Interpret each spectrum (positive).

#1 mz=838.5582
- major (over 20%): 838.5541 [C46H81NO10P+ (precursor)]
- minor (up to 20%): 184.0722 [C5H15NO4P+], 655.4844 [C41H68O4P+], 778.3557, 779.4729, 802.5495, 820.5472 [C46H79NO9P+ loss of H2O], 821.5408
Call: Ion C46H81NO10P+, likely [M+H]+ of C46H80NO10P; structure open. Class: Glycerophospholipids. Estimated probability 0.79. tR 3.6 min.

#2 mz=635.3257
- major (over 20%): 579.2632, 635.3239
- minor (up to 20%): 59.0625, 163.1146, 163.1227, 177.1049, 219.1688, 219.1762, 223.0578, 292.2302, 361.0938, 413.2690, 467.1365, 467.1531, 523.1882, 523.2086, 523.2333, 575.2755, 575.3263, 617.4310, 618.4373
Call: Losses from the precursor: C4H8 to 579.2632. Small ions: 163.1227 C10H15N2+. tR 3.8 min.

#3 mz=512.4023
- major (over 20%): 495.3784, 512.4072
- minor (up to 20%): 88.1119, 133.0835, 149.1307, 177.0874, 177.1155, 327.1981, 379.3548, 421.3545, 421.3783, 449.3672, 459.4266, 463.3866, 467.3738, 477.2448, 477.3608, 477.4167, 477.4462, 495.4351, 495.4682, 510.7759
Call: Losses from the precursor: NH3 to 495.3784. Small ions: 88.1119 C5H14N+. tR 3.9 min.

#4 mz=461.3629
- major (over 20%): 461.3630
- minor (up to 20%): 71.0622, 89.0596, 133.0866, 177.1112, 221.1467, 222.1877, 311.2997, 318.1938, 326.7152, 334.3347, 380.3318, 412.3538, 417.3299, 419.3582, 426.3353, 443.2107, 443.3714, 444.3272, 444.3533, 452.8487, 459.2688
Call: Small ions: 133.0866 C6H13O3+, 89.0596 C4H9O2+. tR 3.9 min.

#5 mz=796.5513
- major (over 20%): 778.5339 [C44H77NO8P+ loss of H2O], 796.5464 [C44H79NO9P+ (precursor)]
- minor (up to 20%): 184.0721 [C5H15NO4P+], 613.4763, 655.4880, 737.4681, 738.5073 [C41H73NO8P+ loss of C3H6O], 793.9990
Call: Ion formula probably C44H79NO9P+. Estimated probability 0.58. tR 4.3 min.

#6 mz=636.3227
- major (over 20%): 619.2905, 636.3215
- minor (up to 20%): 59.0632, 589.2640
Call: Unassigned. tR 4.3 min.

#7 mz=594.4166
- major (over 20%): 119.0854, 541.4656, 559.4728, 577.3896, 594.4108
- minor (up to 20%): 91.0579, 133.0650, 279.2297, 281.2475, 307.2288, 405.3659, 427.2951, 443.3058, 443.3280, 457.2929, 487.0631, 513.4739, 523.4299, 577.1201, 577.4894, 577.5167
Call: Losses from the precursor: NH3 to 577.3896. Small ions: 119.0854 C9H11+. tR 4.4 min.

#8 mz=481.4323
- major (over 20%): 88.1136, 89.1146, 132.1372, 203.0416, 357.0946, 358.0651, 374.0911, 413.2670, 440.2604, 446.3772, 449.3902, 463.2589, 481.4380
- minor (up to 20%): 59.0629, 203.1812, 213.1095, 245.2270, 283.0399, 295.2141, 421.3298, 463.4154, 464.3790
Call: Small ions: 132.1372 C7H18NO+. tR 4.4 min.

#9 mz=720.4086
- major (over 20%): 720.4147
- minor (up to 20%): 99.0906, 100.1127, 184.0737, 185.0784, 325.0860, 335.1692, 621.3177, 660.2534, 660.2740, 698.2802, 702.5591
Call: Small ions: 100.1127 C6H14N+, 99.0906 C5H11N2+. tR 4.7 min.

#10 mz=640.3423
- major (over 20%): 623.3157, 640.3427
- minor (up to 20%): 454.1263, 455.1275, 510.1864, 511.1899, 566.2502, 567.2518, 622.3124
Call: Formula candidates: C31H50N3O11+, score 0.31. Losses from the precursor: NH3 to 623.3157. tR 4.8 min.

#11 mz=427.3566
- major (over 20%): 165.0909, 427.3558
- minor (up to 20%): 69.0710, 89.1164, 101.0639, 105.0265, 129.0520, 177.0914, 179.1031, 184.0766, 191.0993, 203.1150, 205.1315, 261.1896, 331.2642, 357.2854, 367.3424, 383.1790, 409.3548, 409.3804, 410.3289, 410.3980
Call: Ion formula probably C29H47O2+. tR 4.9 min.

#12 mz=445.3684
- major (over 20%): 417.3726 [C28H49O2+ loss of CO], 445.3656 [C29H49O3+ (precursor)]
- minor (up to 20%): 109.1019 [C8H13+], 123.1163 [C9H15+], 137.0573, 139.0757 [C8H11O2+], 151.0748 [C9H11O2+], 179.1009, 203.1362, 207.1378 [C13H19O2+], 221.1518, 249.1839 [C16H25O2+], 291.2374, 333.0920, 385.3358, 399.3557, 399.3766, 403.3509, 410.3673, 427.3594 [C29H47O2+ loss of H2O], 428.3630 [C29H48O2+•], 428.3906
Call: Ion formula probably C29H49O3+. Estimated probability 0.52. tR 5.0 min.

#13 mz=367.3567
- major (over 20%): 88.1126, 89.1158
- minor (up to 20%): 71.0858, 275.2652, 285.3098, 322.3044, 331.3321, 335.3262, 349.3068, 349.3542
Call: Ion formula probably C24H47O2+. tR 5.1 min.

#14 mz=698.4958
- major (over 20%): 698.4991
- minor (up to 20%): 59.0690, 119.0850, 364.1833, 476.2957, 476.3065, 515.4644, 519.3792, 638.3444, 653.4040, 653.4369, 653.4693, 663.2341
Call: Losses from the precursor: C2H7N to 653.4369. Small ions: 119.0850 C9H11+. tR 5.4 min.

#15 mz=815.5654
- major (over 20%): 219.1740 [C15H23O+], 815.5709 [C49H75N4O6+ (precursor)]
- minor (up to 20%): 184.0735, 233.1884, 626.5059, 626.5438, 730.5233 [C46H70N2O5+•], 752.5461, 757.5278 [C46H69N4O5+ loss of C3H6O], 757.5534 [C48H73N2O5+ loss of CH2N2O], 798.5399 [C49H72N3O6+ loss of NH3], 798.5729
Call: Ion formula probably C49H75N4O6+. Estimated probability 0.59. tR 5.6 min.

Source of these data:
Sample: run type: pooled QC; method: positive mode QTOF
Dataset: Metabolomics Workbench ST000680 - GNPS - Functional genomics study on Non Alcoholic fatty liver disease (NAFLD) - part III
Keywords: Metabolomics Workbench, ST000680, MS analysis
Accession: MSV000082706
